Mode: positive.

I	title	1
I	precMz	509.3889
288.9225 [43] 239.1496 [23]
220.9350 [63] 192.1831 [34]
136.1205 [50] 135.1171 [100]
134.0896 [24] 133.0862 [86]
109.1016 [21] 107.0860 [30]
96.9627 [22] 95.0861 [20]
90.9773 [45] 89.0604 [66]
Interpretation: C26H54NO8+; most likely C26H50O8 as [M+NH4]+. No structure assigned. The selected precursor is its M+1 isotope peak. Elutes at 0.1 min. Energy setting: 27.5.

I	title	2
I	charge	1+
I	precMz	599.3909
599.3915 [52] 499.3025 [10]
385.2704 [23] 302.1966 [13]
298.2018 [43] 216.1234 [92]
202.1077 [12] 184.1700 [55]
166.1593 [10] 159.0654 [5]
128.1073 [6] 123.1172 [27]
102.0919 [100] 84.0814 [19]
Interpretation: Candidate ion formulas, none certain: C31H55N2O9+ (score 0.67, explains 100%). If C31H55N2O9+: fragment formulas: 499.3025 C25H43N2O8+, 385.2704 C20H37N2O5+, 302.1966 C15H28NO5+, 298.2018 C16H28NO4+, 216.1234 C10H18NO4+, 202.1077 C9H16NO4+, 184.1700 C11H22NO+, 166.1593 C11H20N+, 159.0654 C7H11O4+, 128.1073 C7H14NO+, 123.1172 C9H15+, 102.0919 C5H12NO+, 84.0814 C5H10N+. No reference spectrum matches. Elutes at 0.7 min. Energy setting: 27.5.

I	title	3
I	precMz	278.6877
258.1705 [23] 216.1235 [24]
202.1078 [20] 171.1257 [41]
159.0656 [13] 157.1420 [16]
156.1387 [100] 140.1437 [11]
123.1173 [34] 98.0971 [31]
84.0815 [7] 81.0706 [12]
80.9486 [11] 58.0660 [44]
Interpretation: No formula scored well. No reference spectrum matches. The spectrum may be mixed. Elutes at 0.9 min. Energy setting: 27.5.

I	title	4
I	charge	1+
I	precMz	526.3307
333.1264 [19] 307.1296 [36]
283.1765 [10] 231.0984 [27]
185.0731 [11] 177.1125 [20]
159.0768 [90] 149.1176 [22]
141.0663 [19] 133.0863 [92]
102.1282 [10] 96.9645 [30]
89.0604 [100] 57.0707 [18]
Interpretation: By mass alone: 159.0768 C6H11N2O3+, 149.1176 C7H17O3+, 141.0663 C6H9N2O2+, 133.0863 C6H13O3+, 102.1282 C6H16N+, 89.0604 C4H9O2+. No formula scored well. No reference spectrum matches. Elutes at 1.2 min. Energy setting: 27.5.

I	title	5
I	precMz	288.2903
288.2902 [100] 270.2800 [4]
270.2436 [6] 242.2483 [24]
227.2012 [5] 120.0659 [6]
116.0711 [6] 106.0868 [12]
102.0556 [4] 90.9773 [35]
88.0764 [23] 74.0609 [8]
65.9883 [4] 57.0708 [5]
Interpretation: Ion formula C17H38NO2+; adduct and structure open. The spectrum may be mixed. Elutes at 1.3 min. Energy setting: 27.5.
Assigned peaks: 57.0708 C4H9+; 242.2483 C15H32NO+ loss of C2H6O; 270.2800 C17H36NO+ loss of H2O; 288.2902 C17H38NO2+ (precursor)

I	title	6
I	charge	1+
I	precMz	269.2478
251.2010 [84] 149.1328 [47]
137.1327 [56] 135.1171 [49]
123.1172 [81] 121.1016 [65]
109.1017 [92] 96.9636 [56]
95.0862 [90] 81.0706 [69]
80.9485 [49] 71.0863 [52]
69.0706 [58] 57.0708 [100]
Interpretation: C17H33O2+; most likely C17H32O2 as [M+H]+. No structure assigned. The spectrum may be mixed. Elutes at 1.8 min. Energy setting: 27.5.
Assigned peaks: 57.0708 C4H9+; 69.0706 C5H9+; 71.0863 C5H11+; 81.0706 C6H9+; 95.0862 C7H11+; 109.1017 C8H13+; 121.1016 C9H13+; 123.1172 C9H15+; 135.1171 C10H15+; 137.1327 C10H17+

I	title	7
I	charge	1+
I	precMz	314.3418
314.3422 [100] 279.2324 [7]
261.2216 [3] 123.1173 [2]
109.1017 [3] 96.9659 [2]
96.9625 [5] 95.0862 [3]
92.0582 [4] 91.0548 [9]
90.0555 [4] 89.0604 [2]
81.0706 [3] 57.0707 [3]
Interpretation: By mass alone: 109.1017 C8H13+, 95.0862 C7H11+, 91.0548 C7H7+, 90.0555 C3H8NO2+, 89.0604 C4H9O2+. No formula scored well. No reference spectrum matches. Elutes at 1.9 min. Energy setting: 27.5.

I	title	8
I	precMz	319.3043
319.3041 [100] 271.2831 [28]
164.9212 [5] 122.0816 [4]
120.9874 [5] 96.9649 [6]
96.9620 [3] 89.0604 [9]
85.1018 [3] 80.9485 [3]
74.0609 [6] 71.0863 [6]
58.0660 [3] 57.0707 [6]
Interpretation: Ion formula C18H40NO3+; adduct and structure open. The selected precursor is its M+1 isotope peak. The spectrum may be mixed. Elutes at 2.0 min. Energy setting: 27.5.

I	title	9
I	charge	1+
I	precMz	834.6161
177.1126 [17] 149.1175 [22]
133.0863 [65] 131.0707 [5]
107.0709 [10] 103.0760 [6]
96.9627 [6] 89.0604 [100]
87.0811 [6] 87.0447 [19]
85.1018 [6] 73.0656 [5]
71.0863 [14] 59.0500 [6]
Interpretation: [M+NH4]+ of C41H84O15; a weak lead is CCCCCCCCCCCCCOCCOCCOCCOCCOCCOCCOCCOCCOCCOCCOCCOCCOCCOCCO or something close to it. Likely class: Organooxygen compounds. Elutes at 2.9 min. Energy setting: 27.5.
Possible structures for C41H84O15 [M+NH4]+ (probability): CCCCCCCCCCCCCOCCOCCOCCOCCOCCOCCOCCOCCOCCOCCOCCOCCOCCOCCO: 41%; CC(C)CCCCCCCCCCOCCOCCOCCOCCOCCOCCOCCOCCOCCOCCOCCOCCOCCOCCO: 13%; not listed: 46%
Assigned peaks: 59.0500 C3H7O+; 71.0863 C5H11+; 73.0656 C4H9O+; 85.1018 C6H13+; 87.0447 C4H7O2+; 87.0811 C5H11O+; 89.0604 C4H9O2+; 103.0760 C5H11O2+; 107.0709 C4H11O3+; 131.0707 C6H11O3+; 133.0863 C6H13O3+; 149.1175 C7H17O3+; 177.1126 C8H17O4+

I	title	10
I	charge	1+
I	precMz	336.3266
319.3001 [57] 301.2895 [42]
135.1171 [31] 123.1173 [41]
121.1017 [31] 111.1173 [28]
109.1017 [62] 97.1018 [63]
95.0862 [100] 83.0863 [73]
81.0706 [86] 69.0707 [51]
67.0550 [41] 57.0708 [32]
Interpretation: A weak lead: FA 22:2 amide, C22H41NO, [M+H]+. Elutes at 3.2 min. Energy setting: 27.5.
Assigned peaks: 57.0708 C4H9+; 67.0550 C5H7+; 69.0707 C5H9+; 81.0706 C6H9+; 83.0863 C6H11+; 95.0862 C7H11+; 97.1018 C7H13+; 109.1017 C8H13+; 111.1173 C8H15+; 121.1017 C9H13+; 123.1173 C9H15+; 135.1171 C10H15+; 301.2895 C22H37+ loss of H2O + NH3; 319.3001 C22H39O+ loss of NH3

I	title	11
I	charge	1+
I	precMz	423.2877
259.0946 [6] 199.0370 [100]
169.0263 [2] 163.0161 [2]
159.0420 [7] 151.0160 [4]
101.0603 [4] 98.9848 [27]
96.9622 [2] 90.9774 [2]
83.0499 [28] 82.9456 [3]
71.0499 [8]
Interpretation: Ion formula probably C21H44O6P+. Elutes at 4.7 min. Energy setting: 27.5.
Assigned peaks: 71.0499 C4H7O+; 83.0499 C5H7O+; 98.9848 H4O4P+; 159.0420 C3H12O5P+; 199.0370 C5H12O6P+

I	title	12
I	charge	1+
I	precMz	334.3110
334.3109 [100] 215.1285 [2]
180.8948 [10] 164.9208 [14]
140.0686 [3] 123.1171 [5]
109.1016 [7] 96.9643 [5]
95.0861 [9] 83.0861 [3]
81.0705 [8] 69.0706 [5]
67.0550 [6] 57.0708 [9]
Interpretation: Ion formula C22H40NO+; adduct and structure open. Elutes at 5.0 min. Energy setting: 27.5.
Assigned peaks: 57.0708 C4H9+; 67.0550 C5H7+; 69.0706 C5H9+; 81.0705 C6H9+; 83.0861 C6H11+; 95.0861 C7H11+; 109.1016 C8H13+; 123.1171 C9H15+; 334.3109 C22H40NO+ (precursor)

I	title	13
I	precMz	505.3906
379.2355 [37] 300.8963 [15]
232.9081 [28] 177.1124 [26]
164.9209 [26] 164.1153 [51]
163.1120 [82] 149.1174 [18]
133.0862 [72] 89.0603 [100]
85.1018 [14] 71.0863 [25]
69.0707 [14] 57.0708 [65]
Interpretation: By mass alone: 163.1120 C11H15O+, 149.1174 C7H17O3+, 133.0862 C6H13O3+, 89.0603 C4H9O2+, 85.1018 C6H13+. No formula scored well. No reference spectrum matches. Elutes at 5.1 min. Energy setting: 27.5.

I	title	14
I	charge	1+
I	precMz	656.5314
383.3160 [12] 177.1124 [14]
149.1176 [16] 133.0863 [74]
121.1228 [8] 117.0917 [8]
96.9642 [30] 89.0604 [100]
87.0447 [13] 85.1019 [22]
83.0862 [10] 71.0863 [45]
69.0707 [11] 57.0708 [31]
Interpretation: [M+NH4]+ of C34H70O10; a weak lead is CCCCCCCCCCCCCCCCOCCOCCOCCOCCOCCOCCOCCOCCOCCO or something close to it. Likely class: Organooxygen compounds. Elutes at 5.3 min. Energy setting: 27.5.
Possible structures for C34H70O10 [M+NH4]+ (probability): CCCCCCCCCCCCCCCCOCCOCCOCCOCCOCCOCCOCCOCCOCCO: 67%; not listed: 33%
Assigned peaks: 57.0708 C4H9+; 69.0707 C5H9+; 71.0863 C5H11+; 83.0862 C6H11+; 85.1019 C6H13+; 87.0447 C4H7O2+; 117.0917 C6H13O2+; 149.1176 C7H17O3+

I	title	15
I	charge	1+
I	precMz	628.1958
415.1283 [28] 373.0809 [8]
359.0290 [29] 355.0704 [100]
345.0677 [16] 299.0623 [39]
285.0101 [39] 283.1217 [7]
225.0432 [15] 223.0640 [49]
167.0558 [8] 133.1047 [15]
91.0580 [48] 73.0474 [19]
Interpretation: Likely siloxane background ion. Elutes at 5.3 min. Energy setting: 27.5.

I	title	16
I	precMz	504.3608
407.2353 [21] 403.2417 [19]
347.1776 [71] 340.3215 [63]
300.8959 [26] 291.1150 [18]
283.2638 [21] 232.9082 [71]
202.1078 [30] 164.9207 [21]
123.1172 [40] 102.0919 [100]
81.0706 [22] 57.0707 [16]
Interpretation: By mass alone: 123.1172 C9H15+, 102.0919 C5H12NO+, 81.0706 C6H9+. No formula scored well. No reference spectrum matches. Elutes at 5.7 min. Energy setting: 27.5.

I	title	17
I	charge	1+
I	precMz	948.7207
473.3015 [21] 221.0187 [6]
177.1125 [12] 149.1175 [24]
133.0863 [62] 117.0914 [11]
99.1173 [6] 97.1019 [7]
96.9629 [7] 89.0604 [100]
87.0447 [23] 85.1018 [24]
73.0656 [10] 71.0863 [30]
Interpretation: C48H102NO16+; most likely C48H98O16 as [M+NH4]+. No structure assigned. Elutes at 5.8 min. Energy setting: 27.5.
Possible structures for C48H98O16 [M+NH4]+ (probability): CCCCCCCCCCCCCCCCCCOCCOCCOCCOCCOCCOCCOCCOCCOCCOCCOCCOCCOCCOCCOCCO: 48%; not listed: 52%
Assigned peaks: 71.0863 C5H11+; 73.0656 C4H9O+; 85.1018 C6H13+; 87.0447 C4H7O2+; 89.0604 C4H9O2+; 97.1019 C7H13+; 99.1173 C7H15+; 117.0914 C6H13O2+; 133.0863 C6H13O3+; 149.1175 C7H17O3+; 177.1125 C8H17O4+

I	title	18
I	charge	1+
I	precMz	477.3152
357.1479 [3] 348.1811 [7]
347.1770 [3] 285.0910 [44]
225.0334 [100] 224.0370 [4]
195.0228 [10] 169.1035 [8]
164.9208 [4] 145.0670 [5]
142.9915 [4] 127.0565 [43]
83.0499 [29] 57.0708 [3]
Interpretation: Ion formula probably C28H46O4P+. Another ion of the same compound would help confirm this. Elutes at 5.9 min. Energy setting: 27.5.

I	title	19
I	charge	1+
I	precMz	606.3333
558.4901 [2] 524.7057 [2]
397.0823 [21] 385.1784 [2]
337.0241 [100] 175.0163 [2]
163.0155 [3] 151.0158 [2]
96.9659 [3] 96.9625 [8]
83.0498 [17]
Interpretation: Candidate ion formulas, none certain: C29H54NO8P2+ (score 0.69, explains 58%). If C29H54NO8P2+: main product ions: 337.0241 C11H15O8P2+, 83.0498 C5H7O+. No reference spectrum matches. Elutes at 6.5 min. Energy setting: 27.5.

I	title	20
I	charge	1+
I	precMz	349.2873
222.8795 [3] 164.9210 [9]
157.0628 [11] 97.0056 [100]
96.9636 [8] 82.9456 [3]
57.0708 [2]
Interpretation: Candidate ion formulas, none certain: C19H42O3P+ (score 0.18, explains 32%). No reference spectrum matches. Elutes at 7.2 min. Energy setting: 27.5.

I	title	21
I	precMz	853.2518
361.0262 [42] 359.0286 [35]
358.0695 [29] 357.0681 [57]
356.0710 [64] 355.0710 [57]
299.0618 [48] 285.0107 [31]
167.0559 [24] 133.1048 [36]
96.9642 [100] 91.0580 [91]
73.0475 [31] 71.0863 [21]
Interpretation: No formula scored well. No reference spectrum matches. Elutes at 8.2 min. Energy setting: 27.5.

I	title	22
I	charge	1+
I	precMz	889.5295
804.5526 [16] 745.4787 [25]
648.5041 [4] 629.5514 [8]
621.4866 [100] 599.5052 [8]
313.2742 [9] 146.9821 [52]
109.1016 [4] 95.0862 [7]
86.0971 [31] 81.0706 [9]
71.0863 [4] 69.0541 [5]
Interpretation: By mass alone: 95.0862 C7H11+, 86.0971 C5H12N+. No formula scored well. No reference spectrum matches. Elutes at 9.9 min. Energy setting: 27.5.

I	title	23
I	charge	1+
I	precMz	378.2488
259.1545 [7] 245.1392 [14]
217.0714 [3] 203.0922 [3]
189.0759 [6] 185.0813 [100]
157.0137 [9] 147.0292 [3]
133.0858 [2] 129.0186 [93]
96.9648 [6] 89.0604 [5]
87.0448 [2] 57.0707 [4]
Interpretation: [M+NH4]+ of C18H32O7, probably Tributyl citrate, CCCCOC(=O)CC(O)(CC(=O)OCCCC)C(=O)OCCCC. Likely class: Carboxylic acids and derivatives. Elutes at 10.0 min. Energy setting: 27.5.
Possible structures for C18H32O7 [M+NH4]+ (probability): Tributyl citrate, CCCCOC(=O)CC(O)(CC(=O)OCCCC)C(=O)OCCCC: 73%; tris(2-methylpropyl) 2-hydroxypropane-1,2,3-tricarboxylate, CC(C)COC(=O)CC(O)(CC(=O)OCC(C)C)C(=O)OCC(C)C: 5%; dibutyl 2-(1-butylperoxyethenyl)-2-hydroxybutanedioate, C=C(OOCCCC)C(O)(CC(=O)OCCCC)C(=O)OCCCC: 3%; not listed: 19%
Assigned peaks: 89.0604 C4H9O2+; 129.0186 C5H5O4+; 157.0137 C6H5O5+; 185.0813 C9H13O4+; 189.0759 C8H13O5+; 245.1392 C12H21O5+ from *C(O)(CC(=O)OCCCC)C(=O)OCCCC; 259.1545 C13H23O5+

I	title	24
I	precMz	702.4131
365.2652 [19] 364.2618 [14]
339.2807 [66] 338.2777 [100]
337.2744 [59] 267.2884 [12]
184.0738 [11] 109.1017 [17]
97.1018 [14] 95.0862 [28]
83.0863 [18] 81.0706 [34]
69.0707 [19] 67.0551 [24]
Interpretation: By mass alone: 109.1017 C8H13+, 97.1018 C7H13+, 95.0862 C7H11+. No formula scored well. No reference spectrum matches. The spectrum may be mixed. Elutes at 11.1 min. Energy setting: 27.5.

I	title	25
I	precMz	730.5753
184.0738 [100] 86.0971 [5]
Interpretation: Ion formula probably C41H81NO7P+. Elutes at 11.1 min. Energy setting: 27.5.
Assigned peaks: 86.0971 C5H12N+; 184.0738 C5H15NO4P+

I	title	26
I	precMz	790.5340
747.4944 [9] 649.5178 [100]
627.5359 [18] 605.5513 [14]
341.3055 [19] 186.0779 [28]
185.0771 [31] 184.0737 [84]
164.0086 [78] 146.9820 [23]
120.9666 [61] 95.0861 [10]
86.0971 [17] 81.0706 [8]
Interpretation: Ion formula probably C43H78NNaO8P+. Likely class: Glycerophospholipids. Elutes at 11.5 min. Energy setting: 27.5.
Assigned peaks: 81.0706 C6H9+; 86.0971 C5H12N+; 95.0861 C7H11+; 146.9820 C2H5NaO4P+; 164.0086 C2H8NNaO4P+; 341.3055 C21H41O3+; 649.5178 C41H70NaO4+; 747.4944 C41H73NaO8P+ loss of C2H5N

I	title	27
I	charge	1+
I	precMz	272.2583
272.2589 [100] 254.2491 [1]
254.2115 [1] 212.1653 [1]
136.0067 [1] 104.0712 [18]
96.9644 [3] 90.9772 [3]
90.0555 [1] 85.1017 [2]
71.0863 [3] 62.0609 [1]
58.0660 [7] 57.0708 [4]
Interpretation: [M+H]+ of C16H33NO2; a weak lead is 2-(Dodecyldimethylammonio)acetate, CCCCCCCCCCCC[N+](C)(C)CC(=O)[O-] or something close to it. Likely class: Carboxylic acids and derivatives. Elutes at 11.9 min. Energy setting: 27.5.
Possible structures for C16H33NO2 [M+H]+ (probability): 2-(Dodecyldimethylammonio)acetate, CCCCCCCCCCCC[N+](C)(C)CC(=O)[O-]: 70%; not listed: 30%
Assigned peaks: 57.0708 C4H9+; 58.0660 C3H8N+; 62.0609 C2H8NO+; 71.0863 C5H11+; 85.1017 C6H13+; 90.0555 C3H8NO2+; 104.0712 C4H10NO2+; 254.2491 C16H32NO+ loss of H2O; 272.2589 C16H34NO2+ (precursor)

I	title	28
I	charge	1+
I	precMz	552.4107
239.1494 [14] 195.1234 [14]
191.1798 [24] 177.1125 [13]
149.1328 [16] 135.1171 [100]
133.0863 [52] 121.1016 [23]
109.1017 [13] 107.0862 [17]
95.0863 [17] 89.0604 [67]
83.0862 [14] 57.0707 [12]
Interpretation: Ion formula probably C28H58NO9+. Elutes at 11.9 min. Energy setting: 27.5.
Assigned peaks: 57.0707 C4H9+; 83.0862 C6H11+; 89.0604 C4H9O2+; 95.0863 C7H11+; 107.0862 C8H11+; 109.1017 C8H13+; 121.1016 C9H13+; 133.0863 C6H13O3+; 135.1171 C10H15+; 149.1328 C11H17+; 177.1125 C8H17O4+; 191.1798 C14H23+; 195.1234 C8H19O5+; 239.1494 C10H23O6+

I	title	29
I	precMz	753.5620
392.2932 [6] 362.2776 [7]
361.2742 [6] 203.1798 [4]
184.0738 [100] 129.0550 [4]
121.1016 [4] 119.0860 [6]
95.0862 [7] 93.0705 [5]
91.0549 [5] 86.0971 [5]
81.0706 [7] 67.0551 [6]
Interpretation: Ion formula C43H79NO7P+; adduct and structure open. Likely class: Glycerophospholipids. The selected precursor is its M+1 isotope peak. The spectrum may be mixed. Elutes at 12.1 min. Energy setting: 27.5.

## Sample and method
Sample origin: Homo sapiens
MS platform: Thermo Q Exactive Orbitrap
Run details: material: adipose tissue; clinical group: healthy; extract: acetonitrile phase (polar lipids); extraction phase: ACN; chromatography: Reversed phase; Thermo Accucore C18 (150 x 2.1mm,2.6um); sample source: Gluteal WAT
Title: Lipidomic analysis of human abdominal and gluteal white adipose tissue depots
